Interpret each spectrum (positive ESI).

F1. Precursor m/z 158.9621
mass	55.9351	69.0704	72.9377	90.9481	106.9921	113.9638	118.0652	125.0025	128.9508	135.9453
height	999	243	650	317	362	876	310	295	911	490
Reads as inorganic or metal-containing ion. It comes off at 2.1 min.

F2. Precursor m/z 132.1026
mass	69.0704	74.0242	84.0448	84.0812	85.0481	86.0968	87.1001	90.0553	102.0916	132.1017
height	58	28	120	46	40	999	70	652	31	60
ann	C5H9+ (loss of CH5NO2)	-	C4H6NO+ (loss of C2H8O)	C5H10N+ (loss of CH4O2)	-	C5H12N+ (loss of CH2O2)	-	C3H8NO2+ (loss of C3H6)	-	precursor
Tentatively Leucine, CC(C)CC(N)C(=O)O or a related isomer (C6H13NO2, [M+H]+). Likely class: Carboxylic acids and derivatives. It comes off at 2.1 min.
Candidates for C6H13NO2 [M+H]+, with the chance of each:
Leucine, CC(C)CC(N)C(=O)O: 0.65
Isoleucine, CCC(C)C(N)C(=O)O: 0.05
something else: 0.30

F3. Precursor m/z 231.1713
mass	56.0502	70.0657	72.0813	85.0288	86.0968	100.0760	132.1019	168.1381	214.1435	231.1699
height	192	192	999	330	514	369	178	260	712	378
ann	C3H6N+	C4H8N+	C4H10N+	C4H5O2+	C5H12N+	C5H10NO+	C6H14NO2+ (loss of C5H9NO)	C10H18NO+ (loss of CH5NO2)	C11H20NO3+ (loss of NH3)	precursor
Tentative composition C11H23N2O3+. Likely class: Carboxylic acids and derivatives. It comes off at 2.1 min.

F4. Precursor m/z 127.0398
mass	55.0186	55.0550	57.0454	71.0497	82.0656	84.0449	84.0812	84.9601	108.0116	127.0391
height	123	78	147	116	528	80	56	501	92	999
Small ions: 71.0497 C4H7O+, 57.0454 C2H5N2+, 55.0550 C4H7+, 55.0186 C3H3O+. It comes off at 2.2 min.

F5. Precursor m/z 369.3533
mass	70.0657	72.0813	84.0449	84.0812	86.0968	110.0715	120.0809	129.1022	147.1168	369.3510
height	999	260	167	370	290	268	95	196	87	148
Small ions: 147.1168 C11H15+, 120.0809 C8H10N+, 110.0715 C5H8N3+, 86.0968 C5H12N+, 84.0812 C5H10N+, 84.0449 C4H6NO+, 72.0813 C4H10N+, 70.0657 C4H8N+. It comes off at 2.2 min.

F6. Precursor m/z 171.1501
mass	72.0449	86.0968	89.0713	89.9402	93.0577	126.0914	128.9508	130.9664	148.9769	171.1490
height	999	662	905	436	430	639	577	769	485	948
ann	C3H6NO+ (loss of C6H13N)	C5H12N+ (loss of C4H7NO)	C3H9N2O+ (loss of C6H10)	-	C6H7N+•	C7H12NO+ (loss of C2H7N)	-	-	-	precursor
Tentatively 3-Cyclohexyl-1,1-dimethylurea, CN(C)C(=O)NC1CCCCC1 or a related isomer (C9H18N2O, [M+H]+). A better scan would help confirm this. It comes off at 2.2 min.
Candidates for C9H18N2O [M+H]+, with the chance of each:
3-Cyclohexyl-1,1-dimethylurea, CN(C)C(=O)NC1CCCCC1: 0.41
something else: 0.59

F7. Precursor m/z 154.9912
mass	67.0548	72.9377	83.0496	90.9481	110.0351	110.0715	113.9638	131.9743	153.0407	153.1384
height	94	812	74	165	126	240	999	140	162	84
Likely iron adduct ion: FeC4H7N2O+. It comes off at 2.2 min.

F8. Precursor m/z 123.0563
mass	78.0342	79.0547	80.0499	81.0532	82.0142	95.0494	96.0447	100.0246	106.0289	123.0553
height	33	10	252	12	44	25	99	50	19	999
Neutral losses: HCN to 96.0447, HNCO to 80.0499, CH3NO to 78.0342. Small ions: 96.0447 C5H6NO+, 95.0494 C6H7O+, 80.0499 C5H6N+, 78.0342 C5H4N+. It comes off at 2.3 min.

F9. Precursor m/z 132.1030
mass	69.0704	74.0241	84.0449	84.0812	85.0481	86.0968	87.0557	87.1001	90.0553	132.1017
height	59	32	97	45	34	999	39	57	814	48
Neutral losses: C3H6 to 90.0553, CH2O2 to 86.0968. Small ions: 90.0553 C3H8NO2+, 86.0968 C5H12N+, 69.0704 C5H9+. It comes off at 2.3 min.

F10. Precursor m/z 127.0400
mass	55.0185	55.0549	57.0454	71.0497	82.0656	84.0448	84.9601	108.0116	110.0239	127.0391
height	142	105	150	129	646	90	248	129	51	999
Small ions: 71.0497 C4H7O+, 57.0454 C2H5N2+, 55.0549 C4H7+, 55.0185 C3H3O+. It comes off at 2.3 min.

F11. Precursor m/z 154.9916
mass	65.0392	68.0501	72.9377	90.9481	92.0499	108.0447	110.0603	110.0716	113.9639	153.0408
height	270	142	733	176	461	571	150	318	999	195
No confident match or formula. It comes off at 2.4 min.

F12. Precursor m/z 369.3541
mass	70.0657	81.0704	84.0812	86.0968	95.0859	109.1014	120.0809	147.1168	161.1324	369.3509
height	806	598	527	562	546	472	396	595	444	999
Small ions: 161.1324 C12H17+, 147.1168 C11H15+, 120.0809 C8H10N+, 109.1014 C8H13+, 95.0859 C7H11+, 86.0968 C5H12N+, 84.0812 C5H10N+, 81.0704 C6H9+, 70.0657 C4H8N+. It comes off at 2.4 min.

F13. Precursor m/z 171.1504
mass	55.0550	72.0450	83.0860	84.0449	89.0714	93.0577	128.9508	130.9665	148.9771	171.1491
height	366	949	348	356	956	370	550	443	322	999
Small ions: 89.0714 C3H9N2O+, 84.0449 C4H6NO+, 83.0860 C6H11+, 72.0450 C3H6NO+, 55.0550 C4H7+. It comes off at 2.4 min.

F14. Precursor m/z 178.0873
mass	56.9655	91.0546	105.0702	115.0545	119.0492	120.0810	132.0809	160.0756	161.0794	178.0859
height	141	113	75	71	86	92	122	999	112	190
ann	-	C7H7+ (loss of C3H5NO2)	C8H9+ (loss of C2H3NO2)	C9H7+ (loss of CH5NO2)	C8H7O+ (loss of C2H5NO)	C8H10N+ (loss of C2H2O2)	C9H10N+ (loss of CH2O2)	C10H10NO+ (loss of H2O)	-	precursor
Tentative composition C10H12NO2+. This spectrum alone may not be enough to confirm it. It comes off at 2.4 min.

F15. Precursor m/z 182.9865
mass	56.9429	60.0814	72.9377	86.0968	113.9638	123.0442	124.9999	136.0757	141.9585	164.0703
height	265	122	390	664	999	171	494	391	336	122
Likely iron adduct ion: FeC5H7N2O2+. It comes off at 2.4 min.

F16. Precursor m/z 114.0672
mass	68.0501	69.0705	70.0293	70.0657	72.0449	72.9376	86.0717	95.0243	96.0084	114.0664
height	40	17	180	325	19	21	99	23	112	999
Neutral losses: CO to 86.0717. Small ions: 72.0449 C3H6NO+, 70.0657 C4H8N+, 70.0293 C3H4NO+, 69.0705 C5H9+, 68.0501 C4H6N+. It comes off at 2.4 min.

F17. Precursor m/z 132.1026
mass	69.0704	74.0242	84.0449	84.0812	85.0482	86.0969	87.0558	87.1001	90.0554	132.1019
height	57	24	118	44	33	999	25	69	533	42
ann	C5H9+ (loss of CH5NO2)	-	C4H6NO+ (loss of C2H8O)	C5H10N+ (loss of CH4O2)	-	C5H12N+ (loss of CH2O2)	-	-	C3H8NO2+ (loss of C3H6)	precursor
Tentatively Leucine, CC(C)CC(N)C(=O)O or a related isomer (C6H13NO2, [M+H]+). It comes off at 2.5 min.
Candidates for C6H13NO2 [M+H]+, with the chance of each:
Leucine, CC(C)CC(N)C(=O)O: 0.65
Isoleucine, CCC(C)C(N)C(=O)O: 0.05
something else: 0.30

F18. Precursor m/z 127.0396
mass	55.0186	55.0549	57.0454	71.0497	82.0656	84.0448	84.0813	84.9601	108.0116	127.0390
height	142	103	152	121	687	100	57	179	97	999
The ion is C6H7O3+. A better scan would help confirm this. It comes off at 2.5 min.

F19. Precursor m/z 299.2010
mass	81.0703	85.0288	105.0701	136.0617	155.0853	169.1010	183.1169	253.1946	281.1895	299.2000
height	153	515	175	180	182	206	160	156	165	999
Small ions: 169.1010 C13H13+, 155.0853 C12H11+, 105.0701 C8H9+, 85.0288 C4H5O2+, 81.0703 C6H9+. It comes off at 2.5 min.

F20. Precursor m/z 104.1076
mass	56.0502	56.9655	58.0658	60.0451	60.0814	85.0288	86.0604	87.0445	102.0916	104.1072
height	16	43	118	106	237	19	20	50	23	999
ann	C3H6N+ (loss of C2H8O)	-	C3H8N+ (loss of C2H6O)	C2H6NO+ (loss of C3H8)	C3H10N+ (loss of C2H4O)	-	-	-	-	precursor
Tentative composition C5H14NO+. It comes off at 2.6 min.

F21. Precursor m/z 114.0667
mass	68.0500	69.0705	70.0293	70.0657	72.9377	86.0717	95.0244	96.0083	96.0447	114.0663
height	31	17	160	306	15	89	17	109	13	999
C4H8N3O+; most likely C4H7N3O as [M+H]+. No structure assigned. It comes off at 2.6 min.

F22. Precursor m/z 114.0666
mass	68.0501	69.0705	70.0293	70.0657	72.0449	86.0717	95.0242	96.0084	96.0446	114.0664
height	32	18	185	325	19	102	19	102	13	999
C4H8N3O+; most likely C4H7N3O as [M+H]+. No structure assigned. It comes off at 2.8 min.

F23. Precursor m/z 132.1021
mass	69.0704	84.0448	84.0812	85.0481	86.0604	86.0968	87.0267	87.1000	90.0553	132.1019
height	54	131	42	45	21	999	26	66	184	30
ann	C5H9+ (loss of CH5NO2)	C4H6NO+ (loss of C2H8O)	C5H10N+ (loss of CH4O2)	-	-	C5H12N+ (loss of CH2O2)	-	-	C3H8NO2+ (loss of C3H6)	precursor
Tentatively Leucine, CC(C)CC(N)C(=O)O or a related isomer (C6H13NO2, [M+H]+). Likely class: Carboxylic acids and derivatives. It comes off at 2.8 min.
Candidates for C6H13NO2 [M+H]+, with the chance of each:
Leucine, CC(C)CC(N)C(=O)O: 0.65
Isoleucine, CCC(C)C(N)C(=O)O: 0.05
something else: 0.30

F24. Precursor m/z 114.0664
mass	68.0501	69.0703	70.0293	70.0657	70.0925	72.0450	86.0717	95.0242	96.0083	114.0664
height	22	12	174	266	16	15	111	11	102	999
C4H8N3O+; most likely C4H7N3O as [M+H]+. No structure assigned. It comes off at 3.0 min.

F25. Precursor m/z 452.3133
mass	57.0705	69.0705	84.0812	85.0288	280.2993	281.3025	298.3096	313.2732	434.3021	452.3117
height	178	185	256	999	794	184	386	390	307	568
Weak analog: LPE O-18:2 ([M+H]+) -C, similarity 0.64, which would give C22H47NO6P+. Candidate ion formulas, none certain: C22H47NO6P+ (82% of fragment height); C24H42N3O5+ (82% of fragment height). If right, neutral C22H46NO6P, [M+H]+. Under C22H47NO6P+: main product ions: 434.3021 C22H45NO5P+, 313.2732 C19H37O3+, 280.2993 C19H38N+, 85.0288 C4H5O2+, 84.0812 C5H10N+, 69.0705 C5H9+, 57.0705 C4H9+. Neutral losses: H2O to 434.3021. It comes off at 3.0 min.

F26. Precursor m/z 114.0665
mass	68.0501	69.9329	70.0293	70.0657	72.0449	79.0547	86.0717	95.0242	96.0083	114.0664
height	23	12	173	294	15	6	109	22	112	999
C4H8N3O+; most likely C4H7N3O as [M+H]+. No structure assigned. It comes off at 3.2 min.

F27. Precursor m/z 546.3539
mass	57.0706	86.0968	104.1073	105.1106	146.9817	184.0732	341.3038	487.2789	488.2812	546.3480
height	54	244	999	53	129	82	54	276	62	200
ann	C4H9+	C5H12N+	C5H14NO+	-	C2H5NaO4P+	-	-	C23H45NaO7P+ (loss of C3H9N)	-	precursor
C26H54NNaO7P+; most likely C26H54NO7P as [M+Na]+. No structure assigned. It comes off at 3.3 min.

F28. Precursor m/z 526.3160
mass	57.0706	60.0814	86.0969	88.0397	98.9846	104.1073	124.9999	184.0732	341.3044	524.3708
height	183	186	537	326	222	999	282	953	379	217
ann	C4H9+	C3H10N+	C5H12N+	C3H6NO2+	H4O4P+	C5H14NO+	C2H6O4P+	C5H15NO4P+	C21H41O3+	-
A weak lead: LPS 18:0, C24H48NO9P, [M+H]+. It comes off at 3.3 min.

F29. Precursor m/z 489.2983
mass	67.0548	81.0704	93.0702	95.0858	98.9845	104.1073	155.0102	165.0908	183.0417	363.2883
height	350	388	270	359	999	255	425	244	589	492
ann	C5H7+	C6H9+	C7H9+	C7H11+	H4O4P+	-	C3H8O5P+	C10H13O2+	C5H12O5P+	-
C25H46O7P+; most likely C25H45O7P as [M+H]+. No structure assigned. Likely class: Glycerophospholipids. It comes off at 3.4 min.
Candidates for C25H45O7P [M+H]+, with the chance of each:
CCC=CCC=CCC=CCCCCCCCCCC(=O)OCC(O)COP(=O)(O)OCC (in silico): 0.16
something else: 0.84

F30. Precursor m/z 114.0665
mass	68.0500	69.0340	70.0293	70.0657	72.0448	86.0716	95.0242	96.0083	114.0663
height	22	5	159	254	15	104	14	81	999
C4H8N3O+; most likely C4H7N3O as [M+H]+. No structure assigned. It comes off at 3.4 min.

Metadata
Sample origin: Mus musculus
Acquired on: Q Exactive Plus
Study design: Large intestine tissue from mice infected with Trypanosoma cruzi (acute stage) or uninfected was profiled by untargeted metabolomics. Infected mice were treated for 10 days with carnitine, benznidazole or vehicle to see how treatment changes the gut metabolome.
Run details: health: uninfected; intestine segment position: C; material: large intestine tissue; treatment: none (uninfected); time: 10 days of treatment
Data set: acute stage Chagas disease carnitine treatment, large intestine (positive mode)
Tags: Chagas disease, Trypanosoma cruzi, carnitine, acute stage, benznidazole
